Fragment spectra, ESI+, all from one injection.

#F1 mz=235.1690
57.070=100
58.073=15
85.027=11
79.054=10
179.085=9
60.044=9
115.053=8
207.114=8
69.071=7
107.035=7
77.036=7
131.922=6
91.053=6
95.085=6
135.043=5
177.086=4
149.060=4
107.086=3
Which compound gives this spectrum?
C15H23O2+; most likely C15H22O2 as [M+H]+. No structure assigned. Retention time: 3.0 min.
Possible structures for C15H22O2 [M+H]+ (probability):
- 16% 3,5-Ditert-butyl-4-hydroxybenzaldehyde, CC(C)(C)c1cc(C=O)cc(C(C)(C)C)c1O
- 7% 3,5-Di-tert-butylsalicylaldehyde, CC(C)(C)c1cc(C=O)c(O)c(C(C)(C)C)c1
- 77% other
Assigned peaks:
- 135.043: C8H7O2+ loss of C7H16
- 95.085: C7H11+ loss of C8H12O2
- 79.054: C6H7+ loss of C9H16O2
- 57.070: C4H9+ loss of C11H14O2

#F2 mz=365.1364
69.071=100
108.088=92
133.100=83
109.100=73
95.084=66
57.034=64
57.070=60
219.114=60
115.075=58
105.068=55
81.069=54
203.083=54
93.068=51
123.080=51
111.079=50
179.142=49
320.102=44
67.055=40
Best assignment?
Ion formula probably C20H22NaO5+. Retention time: 3.1 min.
Assigned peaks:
- 320.102: C18H17NaO4+•
- 179.142: C12H19O+ loss of C8H3NaO4
- 133.100: C10H13+
- 123.080: C8H11O+
- 115.075: C6H11O2+
- 111.079: C7H11O+
- 109.100: C8H13+
- 69.071: C5H9+
- 57.070: C4H9+
- 57.034: C3H5O+

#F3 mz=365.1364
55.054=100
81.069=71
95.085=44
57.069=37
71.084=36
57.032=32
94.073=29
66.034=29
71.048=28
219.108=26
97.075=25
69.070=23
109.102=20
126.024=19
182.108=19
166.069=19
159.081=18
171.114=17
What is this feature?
Ion formula probably C20H22NaO5+. This scan alone may not settle the call. Retention time: 3.1 min.
Assigned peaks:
- 182.108: C14H14+•
- 159.081: C11H11O+
- 109.102: C8H13+
- 95.085: C7H11+
- 81.069: C6H9+
- 71.048: C4H7O+
- 69.070: C5H9+
- 57.032: C3H5O+
- 55.054: C4H7+

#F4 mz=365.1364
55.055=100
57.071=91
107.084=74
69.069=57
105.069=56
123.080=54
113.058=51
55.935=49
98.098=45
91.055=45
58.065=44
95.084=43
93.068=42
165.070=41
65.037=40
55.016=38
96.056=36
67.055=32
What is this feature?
Fragments with one fitting formula: 105.069 C8H9+, 91.055 C7H7+, 69.069 C5H9+, 58.065 C3H8N+, 55.055 C4H7+. Retention time: 3.1 min.

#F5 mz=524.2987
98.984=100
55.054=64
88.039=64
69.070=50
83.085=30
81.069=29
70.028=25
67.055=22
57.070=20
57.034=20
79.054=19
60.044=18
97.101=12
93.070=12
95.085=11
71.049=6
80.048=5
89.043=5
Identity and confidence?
A weak lead: LPS 18:1, C24H46NO9P, [M+H]+. Retention time: 3.1 min.
Assigned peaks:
- 98.984: H4O4P+
- 97.101: C7H13+
- 95.085: C7H11+
- 93.070: C7H9+
- 88.039: C3H6NO2+
- 83.085: C6H11+
- 81.069: C6H9+
- 79.054: C6H7+
- 71.049: C4H7O+
- 70.028: C3H4NO+
- 69.070: C5H9+
- 67.055: C5H7+
- 60.044: C2H6NO+
- 57.070: C4H9+
- 57.034: C3H5O+
- 55.054: C4H7+

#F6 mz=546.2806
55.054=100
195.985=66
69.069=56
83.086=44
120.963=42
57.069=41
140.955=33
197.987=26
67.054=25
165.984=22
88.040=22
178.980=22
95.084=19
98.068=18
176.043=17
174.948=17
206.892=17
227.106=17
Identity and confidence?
Likely the lipid LPS 18:1 (C24H46NO9P, [M+Na]+). This scan alone may not settle the call. Retention time: 3.0 min.
Assigned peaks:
- 227.106: C15H15O2+
- 88.040: C3H6NO2+
- 83.086: C6H11+
- 69.069: C5H9+
- 67.054: C5H7+
- 57.069: C4H9+
- 55.054: C4H7+

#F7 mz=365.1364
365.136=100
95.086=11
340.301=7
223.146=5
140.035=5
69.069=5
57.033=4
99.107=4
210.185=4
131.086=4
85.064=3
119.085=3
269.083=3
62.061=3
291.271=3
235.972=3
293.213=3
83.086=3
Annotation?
Ion formula probably C20H22NaO5+. This scan alone may not settle the call. Retention time: 3.1 min.

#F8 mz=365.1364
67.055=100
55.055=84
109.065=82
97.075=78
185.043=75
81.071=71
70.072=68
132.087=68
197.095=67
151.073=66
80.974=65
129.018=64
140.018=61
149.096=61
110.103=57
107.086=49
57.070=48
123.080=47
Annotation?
Fragments with one fitting formula: 149.096 C10H13O+, 107.086 C8H11+, 97.075 C5H9N2+, 67.055 C5H7+, 57.070 C4H9+, 55.055 C4H7+. Retention time: 3.2 min.

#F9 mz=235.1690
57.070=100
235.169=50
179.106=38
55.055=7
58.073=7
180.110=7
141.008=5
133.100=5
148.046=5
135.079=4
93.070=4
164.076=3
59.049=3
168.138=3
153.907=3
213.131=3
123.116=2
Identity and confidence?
C15H23O2+; most likely C15H22O2 as [M+H]+. No structure assigned. This scan alone may not settle the call. Retention time: 3.0 min.
Possible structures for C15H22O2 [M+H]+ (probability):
- 29% 3,5-Ditert-butyl-4-hydroxybenzaldehyde, CC(C)(C)c1cc(C=O)cc(C(C)(C)C)c1O
- 18% 3,5-Di-tert-butylsalicylaldehyde, CC(C)(C)c1cc(C=O)c(O)c(C(C)(C)C)c1
- 12% Petasol, C=C(C)C1CC2(C)C(=CC1=O)CCC(O)C2C
- 41% other
Assigned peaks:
- 235.169: C15H23O2+ (precursor)
- 179.106: C11H15O2+ loss of C4H8
- 57.070: C4H9+ loss of C11H14O2

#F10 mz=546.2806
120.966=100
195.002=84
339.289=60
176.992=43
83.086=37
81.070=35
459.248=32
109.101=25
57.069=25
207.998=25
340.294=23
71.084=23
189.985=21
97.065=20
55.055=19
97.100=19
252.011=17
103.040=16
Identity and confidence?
Composition C24H46NNaO9P+; not identified further. Likely class: Glycerophospholipids. Retention time: 3.0 min.
Assigned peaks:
- 339.289: C21H39O3+
- 207.998: C3H8NNaO6P+
- 195.002: C3H9NaO6P+
- 176.992: C3H7NaO5P+
- 109.101: C8H13+
- 103.040: C4H7O3+
- 97.100: C7H13+
- 97.065: C6H9O+
- 83.086: C6H11+
- 81.070: C6H9+
- 57.069: C4H9+
- 55.055: C4H7+

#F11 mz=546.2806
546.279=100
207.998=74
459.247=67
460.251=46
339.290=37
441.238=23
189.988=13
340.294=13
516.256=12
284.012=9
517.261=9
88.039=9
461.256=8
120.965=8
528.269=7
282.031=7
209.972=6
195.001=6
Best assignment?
Likely the lipid LPS 18:1 (C24H46NO9P, [M+Na]+). Retention time: 3.0 min.
Assigned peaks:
- 546.279: C24H46NNaO9P+ (precursor)
- 528.269: C24H44NNaO8P+ loss of H2O
- 459.247: C21H41NaO7P+ loss of C3H5NO2
- 339.290: C21H39O3+
- 207.998: C3H8NNaO6P+
- 189.988: C3H6NNaO5P+
- 88.039: C3H6NO2+

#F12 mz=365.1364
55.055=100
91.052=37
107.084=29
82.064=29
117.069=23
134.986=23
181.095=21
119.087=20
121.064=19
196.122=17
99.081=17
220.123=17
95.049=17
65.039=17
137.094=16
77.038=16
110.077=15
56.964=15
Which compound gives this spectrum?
Ion formula probably C20H22NaO5+. Retention time: 3.2 min.
Assigned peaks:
- 137.094: C7H14NaO+
- 121.064: C8H9O+
- 117.069: C9H9+
- 99.081: C6H11O+
- 95.049: C6H7O+
- 77.038: C6H5+
- 65.039: C5H5+
- 55.055: C4H7+

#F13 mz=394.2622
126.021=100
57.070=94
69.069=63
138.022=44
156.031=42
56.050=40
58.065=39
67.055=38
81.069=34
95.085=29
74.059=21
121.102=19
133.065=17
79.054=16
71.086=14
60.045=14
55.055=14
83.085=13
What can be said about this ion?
Ion formula probably C19H40NO5S+. Retention time: 3.0 min.
Assigned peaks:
- 156.031: C3H10NO4S+
- 138.022: C3H8NO3S+
- 133.065: C9H9O+
- 126.021: C2H8NO3S+
- 121.102: C9H13+
- 95.085: C7H11+
- 83.085: C6H11+
- 81.069: C6H9+
- 79.054: C6H7+
- 71.086: C5H11+
- 69.069: C5H9+
- 67.055: C5H7+
- 60.045: C2H6NO+
- 58.065: C3H8N+
- 57.070: C4H9+
- 56.050: C3H6N+
- 55.055: C4H7+

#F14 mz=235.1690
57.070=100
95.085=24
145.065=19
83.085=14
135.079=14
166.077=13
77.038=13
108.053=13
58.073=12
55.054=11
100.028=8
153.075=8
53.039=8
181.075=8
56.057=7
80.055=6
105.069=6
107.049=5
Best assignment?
C15H23O2+; most likely C15H22O2 as [M+H]+. No structure assigned. Retention time: 3.1 min.
Possible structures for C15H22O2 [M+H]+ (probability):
- 13% 3,5-Ditert-butyl-4-hydroxybenzaldehyde, CC(C)(C)c1cc(C=O)cc(C(C)(C)C)c1O
- 5% 3,5-Di-tert-butylsalicylaldehyde, CC(C)(C)c1cc(C=O)c(O)c(C(C)(C)C)c1
- 82% other
Assigned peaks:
- 107.049: C7H7O+ loss of C8H16O
- 105.069: C8H9+ loss of C7H14O2
- 95.085: C7H11+ loss of C8H12O2
- 83.085: C6H11+ loss of C9H12O2
- 77.038: C6H5+ loss of C9H18O2
- 57.070: C4H9+ loss of C11H14O2
- 55.054: C4H7+ loss of C11H16O2
- 53.039: C4H5+ loss of C11H18O2

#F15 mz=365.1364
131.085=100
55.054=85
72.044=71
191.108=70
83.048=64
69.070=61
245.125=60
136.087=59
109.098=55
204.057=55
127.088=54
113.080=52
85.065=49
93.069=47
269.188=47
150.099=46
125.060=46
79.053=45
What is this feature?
Ion formula probably C20H22NaO5+. Retention time: 3.1 min.

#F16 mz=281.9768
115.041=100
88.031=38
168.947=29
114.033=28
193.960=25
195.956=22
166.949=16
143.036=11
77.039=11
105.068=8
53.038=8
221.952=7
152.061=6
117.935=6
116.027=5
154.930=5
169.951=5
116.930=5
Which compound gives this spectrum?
Ion formula probably C11H9BrNO3+. Retention time: 3.1 min.
Assigned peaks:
- 193.960: C8H5BrN+ loss of C3H4O3
- 166.949: C7H4Br+ loss of C4H5NO3
- 143.036: C9H5NO+•
- 115.041: C8H5N+•
- 88.031: C7H4+•
- 77.039: C6H5+
- 53.038: C4H5+

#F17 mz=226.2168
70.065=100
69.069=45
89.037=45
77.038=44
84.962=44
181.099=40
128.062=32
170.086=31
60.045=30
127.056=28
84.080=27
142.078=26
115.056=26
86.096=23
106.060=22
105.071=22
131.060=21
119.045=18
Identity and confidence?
Ion formula probably C14H28NO+. Retention time: 3.1 min.

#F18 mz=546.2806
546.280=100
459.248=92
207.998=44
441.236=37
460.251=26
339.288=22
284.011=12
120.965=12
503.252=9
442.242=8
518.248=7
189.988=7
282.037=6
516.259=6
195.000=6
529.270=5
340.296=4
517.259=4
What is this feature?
Likely the lipid LPS 18:1 (C24H46NO9P, [M+Na]+). Retention time: 3.0 min.
Assigned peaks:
- 546.280: C24H46NNaO9P+ (precursor)
- 518.248: C22H42NNaO9P+ loss of C2H4
- 441.236: C21H39NaO6P+ loss of C3H7NO3
- 340.296: C22H39NNa+
- 207.998: C3H8NNaO6P+
- 189.988: C3H6NNaO5P+

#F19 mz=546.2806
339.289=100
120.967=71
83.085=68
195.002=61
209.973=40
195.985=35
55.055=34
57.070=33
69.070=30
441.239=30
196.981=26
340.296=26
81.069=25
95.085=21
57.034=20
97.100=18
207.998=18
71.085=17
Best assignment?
Likely the lipid LPS 18:1 (C24H46NO9P, [M+Na]+). This scan alone may not settle the call. Retention time: 3.0 min.
Assigned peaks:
- 339.289: C21H39O3+
- 207.998: C3H8NNaO6P+
- 195.002: C3H9NaO6P+
- 97.100: C7H13+
- 95.085: C7H11+
- 83.085: C6H11+
- 81.069: C6H9+
- 71.085: C5H11+
- 69.070: C5H9+
- 57.070: C4H9+
- 57.034: C3H5O+
- 55.055: C4H7+

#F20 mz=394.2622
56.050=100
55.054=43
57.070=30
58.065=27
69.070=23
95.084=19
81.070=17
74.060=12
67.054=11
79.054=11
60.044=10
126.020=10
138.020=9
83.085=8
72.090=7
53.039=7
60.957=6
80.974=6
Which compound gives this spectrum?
C19H40NO5S+; most likely C19H39NO5S as [M+H]+. No structure assigned. This scan alone may not settle the call. Retention time: 3.0 min.
Possible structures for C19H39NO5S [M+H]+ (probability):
- 10% CCCCCCCCCCCCCCC(O)CC(=O)NCCS(=O)(=O)O (in silico)
- 90% other
Assigned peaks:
- 83.085: C6H11+
- 81.070: C6H9+
- 79.054: C6H7+
- 74.060: C3H8NO+
- 69.070: C5H9+
- 67.054: C5H7+
- 60.044: C2H6NO+
- 58.065: C3H8N+
- 57.070: C4H9+
- 56.050: C3H6N+
- 55.054: C4H7+
- 53.039: C4H5+

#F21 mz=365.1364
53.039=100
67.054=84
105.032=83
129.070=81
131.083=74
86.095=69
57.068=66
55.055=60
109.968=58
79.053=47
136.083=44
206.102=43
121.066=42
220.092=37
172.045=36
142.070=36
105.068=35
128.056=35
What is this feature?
Fragments with one fitting formula: 129.070 C10H9+, 79.053 C6H7+, 67.054 C5H7+, 55.055 C4H7+, 53.039 C4H5+. Retention time: 3.1 min.

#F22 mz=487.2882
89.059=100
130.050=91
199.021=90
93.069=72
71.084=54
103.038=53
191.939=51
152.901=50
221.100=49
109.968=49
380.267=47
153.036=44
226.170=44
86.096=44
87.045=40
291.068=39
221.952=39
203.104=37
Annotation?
Fragments with one fitting formula: 130.050 C5H8NO3+, 89.059 C4H9O2+, 86.096 C5H12N+. Retention time: 3.0 min.

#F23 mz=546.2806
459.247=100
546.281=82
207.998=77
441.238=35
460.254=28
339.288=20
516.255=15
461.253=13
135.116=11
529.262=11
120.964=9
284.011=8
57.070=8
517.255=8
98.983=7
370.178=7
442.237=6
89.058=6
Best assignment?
Likely the lipid LPS 18:1 (C24H46NO9P, [M+Na]+). Retention time: 3.1 min.
Assigned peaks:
- 546.281: C24H46NNaO9P+ (precursor)
- 517.255: C23H43NaO9P+ loss of CH3N
- 459.247: C21H41NaO7P+ loss of C3H5NO2
- 442.237: C22H37NO6P+ loss of C2H9NaO3
- 207.998: C3H8NNaO6P+
- 57.070: C4H9+

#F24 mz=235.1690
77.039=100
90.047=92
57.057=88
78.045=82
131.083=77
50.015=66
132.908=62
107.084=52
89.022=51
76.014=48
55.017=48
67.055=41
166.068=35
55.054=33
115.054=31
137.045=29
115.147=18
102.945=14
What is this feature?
Ion formula probably C15H23O2+. Retention time: 3.1 min.
Assigned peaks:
- 115.147: C8H19+ loss of C7H4O2
- 115.054: C9H7+ loss of C6H16O2
- 90.047: C7H6+•
- 78.045: C6H6+•
- 77.039: C6H5+ loss of C9H18O2
- 67.055: C5H7+ loss of C10H16O2
- 55.054: C4H7+ loss of C11H16O2
- 55.017: C3H3O+ loss of C12H20O
- 50.015: C4H2+•

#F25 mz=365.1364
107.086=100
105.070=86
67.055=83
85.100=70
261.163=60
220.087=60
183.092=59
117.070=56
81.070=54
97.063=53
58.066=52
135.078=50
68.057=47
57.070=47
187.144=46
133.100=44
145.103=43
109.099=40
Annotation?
Fragments with one fitting formula: 133.100 C10H13+, 117.070 C9H9+, 107.086 C8H11+, 105.070 C8H9+, 85.100 C6H13+, 81.070 C6H9+, 67.055 C5H7+, 58.066 C3H8N+, 57.070 C4H9+. Retention time: 3.1 min.

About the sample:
Organism: Tunicata
Mass spectrometer: 6545 Q-TOF LC/MS
Study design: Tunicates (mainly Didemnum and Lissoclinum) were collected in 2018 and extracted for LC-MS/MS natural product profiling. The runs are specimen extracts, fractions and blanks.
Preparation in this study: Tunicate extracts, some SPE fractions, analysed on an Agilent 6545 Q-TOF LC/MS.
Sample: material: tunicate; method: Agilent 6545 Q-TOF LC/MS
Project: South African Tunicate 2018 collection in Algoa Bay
